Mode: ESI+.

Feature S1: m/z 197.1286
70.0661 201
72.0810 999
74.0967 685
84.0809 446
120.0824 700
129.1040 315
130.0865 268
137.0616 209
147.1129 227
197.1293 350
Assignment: Likely formula C10H16N2O2 ([M+H]+, ion C10H17N2O2+). It comes off at 0.6 min.
Assigned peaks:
  197.1293 C10H17N2O2+ precursor
  147.1129 C6H15N2O2+ (loss of C4H2)
  130.0865 C6H12NO2+ (loss of C4H5N)
  84.0809 C5H10N+
  74.0967 C4H12N+
  72.0810 C4H10N+
  70.0661 C4H8N+

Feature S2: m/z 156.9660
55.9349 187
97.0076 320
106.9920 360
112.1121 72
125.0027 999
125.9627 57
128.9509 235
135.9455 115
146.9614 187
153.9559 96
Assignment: Reads as inorganic or metal-containing ion. It comes off at 0.9 min.

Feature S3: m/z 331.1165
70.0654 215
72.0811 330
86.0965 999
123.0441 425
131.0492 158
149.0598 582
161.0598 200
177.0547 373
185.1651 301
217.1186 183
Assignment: Low-mass fragments fit 86.0965 C5H12N+, 72.0811 C4H10N+, 70.0654 C4H8N+. No formula scored well. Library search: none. It comes off at 1.0 min.

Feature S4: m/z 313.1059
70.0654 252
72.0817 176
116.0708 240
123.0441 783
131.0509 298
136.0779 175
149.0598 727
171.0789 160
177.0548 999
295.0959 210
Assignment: Mass differences fit H2O to 295.0959. Low-mass fragments fit 116.0708 C5H10NO2+, 72.0817 C4H10N+, 70.0654 C4H8N+. No formula scored well. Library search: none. It comes off at 1.1 min.

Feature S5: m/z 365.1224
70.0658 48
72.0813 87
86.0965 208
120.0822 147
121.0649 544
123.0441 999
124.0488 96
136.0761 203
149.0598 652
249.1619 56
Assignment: Low-mass fragments fit 86.0965 C5H12N+, 72.0813 C4H10N+. No formula scored well. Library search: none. It comes off at 1.3 min.

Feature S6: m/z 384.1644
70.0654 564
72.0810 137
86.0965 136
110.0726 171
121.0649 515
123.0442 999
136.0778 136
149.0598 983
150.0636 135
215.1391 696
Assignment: Low-mass fragments fit 86.0965 C5H12N+, 72.0810 C4H10N+, 70.0654 C4H8N+. No formula scored well. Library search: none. It comes off at 1.7 min.

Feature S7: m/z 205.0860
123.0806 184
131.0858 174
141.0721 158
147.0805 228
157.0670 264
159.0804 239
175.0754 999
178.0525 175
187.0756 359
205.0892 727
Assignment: Mass differences fit H2O to 187.0756, CH2O to 175.0754, CH2O2 to 159.0804, C2H2O3 to 131.0858. Formula candidates: C12H13O3+ (score 0.93, explains 52%). Under C12H13O3+: fragments: 187.0756 C12H11O2+, 175.0754 C11H11O2+, 159.0804 C11H11O+, 147.0805 C10H11O+, 131.0858 C10H11+, 123.0806 C8H11O+. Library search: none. It comes off at 1.8 min.

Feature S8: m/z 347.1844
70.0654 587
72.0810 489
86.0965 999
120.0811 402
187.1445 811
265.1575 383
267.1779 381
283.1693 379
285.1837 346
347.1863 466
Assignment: Mass differences fit CH2O2 + H2O to 283.1693. Low-mass fragments fit 120.0811 C8H10N+, 86.0965 C5H12N+, 72.0810 C4H10N+, 70.0654 C4H8N+. No formula scored well. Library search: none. It comes off at 2.1 min.

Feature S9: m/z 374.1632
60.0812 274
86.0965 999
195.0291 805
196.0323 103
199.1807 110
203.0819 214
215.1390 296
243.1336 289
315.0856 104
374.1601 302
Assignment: Ion formula probably C20H24NO6+. It comes off at 2.4 min.
Assigned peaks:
  374.1601 C20H24NO6+ precursor
  315.0856 C17H15O6+ (loss of C3H9N)
  195.0291 C9H7O5+
  86.0965 C5H12N+
  60.0812 C3H10N+

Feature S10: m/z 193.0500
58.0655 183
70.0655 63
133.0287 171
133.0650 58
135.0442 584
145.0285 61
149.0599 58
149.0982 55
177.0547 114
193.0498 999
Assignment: Mass differences fit C2H4O2 to 133.0287. Low-mass fragments fit 58.0655 C3H8N+. No formula scored well. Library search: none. It comes off at 2.5 min.

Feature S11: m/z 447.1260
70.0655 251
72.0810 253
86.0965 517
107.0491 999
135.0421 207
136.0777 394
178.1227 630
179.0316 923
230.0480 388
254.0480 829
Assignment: Low-mass fragments fit 86.0965 C5H12N+, 72.0810 C4H10N+, 70.0655 C4H8N+. No formula scored well. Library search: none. It comes off at 2.5 min.

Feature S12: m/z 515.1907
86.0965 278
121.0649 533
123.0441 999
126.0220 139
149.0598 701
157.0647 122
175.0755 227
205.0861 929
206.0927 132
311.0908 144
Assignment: Low-mass fragments fit 86.0965 C5H12N+. No formula scored well. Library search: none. It comes off at 2.7 min.

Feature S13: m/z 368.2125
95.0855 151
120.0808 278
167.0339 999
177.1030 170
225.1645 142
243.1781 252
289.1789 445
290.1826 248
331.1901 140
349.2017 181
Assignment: Low-mass fragments fit 120.0808 C8H10N+, 95.0855 C7H11+. No formula scored well. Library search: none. It comes off at 2.7 min.

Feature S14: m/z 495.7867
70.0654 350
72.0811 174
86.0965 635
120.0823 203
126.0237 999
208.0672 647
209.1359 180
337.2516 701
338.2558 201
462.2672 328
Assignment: Low-mass fragments fit 86.0965 C5H12N+, 72.0811 C4H10N+, 70.0654 C4H8N+. No formula scored well. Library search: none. It comes off at 2.8 min.

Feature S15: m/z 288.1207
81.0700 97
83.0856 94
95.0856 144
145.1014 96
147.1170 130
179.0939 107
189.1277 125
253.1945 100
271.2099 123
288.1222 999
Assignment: Low-mass fragments fit 147.1170 C11H15+, 145.1014 C11H13+, 95.0856 C7H11+, 83.0856 C6H11+, 81.0700 C6H9+. No formula scored well. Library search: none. It comes off at 3.5 min.

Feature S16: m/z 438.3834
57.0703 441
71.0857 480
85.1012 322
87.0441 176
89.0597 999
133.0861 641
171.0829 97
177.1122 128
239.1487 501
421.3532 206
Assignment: Low-mass fragments fit 89.0597 C4H9O2+, 87.0441 C4H7O2+, 85.1012 C6H13+, 71.0857 C5H11+, 57.0703 C4H9+. No formula scored well. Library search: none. It comes off at 5.6 min.

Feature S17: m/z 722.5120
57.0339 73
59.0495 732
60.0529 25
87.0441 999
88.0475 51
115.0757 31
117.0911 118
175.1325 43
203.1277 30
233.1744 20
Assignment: Low-mass fragments fit 87.0441 C4H7O2+, 59.0495 C3H7O+, 57.0339 C3H5O+. Formula candidates: C41H73NO7P+ (score 0.45, explains 91%). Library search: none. It comes off at 6.2 min.

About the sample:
Source: Mus musculus
Instrument: Q-Exactive
Preparation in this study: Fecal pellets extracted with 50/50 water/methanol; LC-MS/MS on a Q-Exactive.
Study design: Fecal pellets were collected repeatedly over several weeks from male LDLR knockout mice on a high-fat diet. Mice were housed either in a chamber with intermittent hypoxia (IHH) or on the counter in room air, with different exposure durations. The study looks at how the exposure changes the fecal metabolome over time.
Medium: high-fat diet
Cage: 2
Dose: 8 weeks
Genotype: LDLR knockout
Setting: In chamber
Material: feces
Extract: 50/50 water/methanol
Latitude and longitude as deposited: 32.84 N, 117.26 W
Treatment: intermittent hypoxia (IHH)
Time: collection 6
Dataset: Mouse Fecal Metabolites
Repository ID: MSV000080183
